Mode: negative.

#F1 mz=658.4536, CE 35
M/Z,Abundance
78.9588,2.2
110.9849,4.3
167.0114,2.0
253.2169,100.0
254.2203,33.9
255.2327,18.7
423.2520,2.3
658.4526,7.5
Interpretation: Tentatively CCCCCCC=CCCCCCCCC(=O)OCC(COP(=O)(O)OC)OC(=O)CCCCCCCC=CCCCCCC or a related isomer (C36H67O8P, [M-H]-). Likely class: Glycerophospholipids. The selected precursor is its M+1 isotope peak. Estimated probability 0.52. tR 0.9 min.

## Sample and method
Organism or sample type: Vibrio cholerae
Acquired on: Thermo Fusion Orbitrap
Material: bacterial cells
Strain: N16961 background
Method: hilic neg
Project: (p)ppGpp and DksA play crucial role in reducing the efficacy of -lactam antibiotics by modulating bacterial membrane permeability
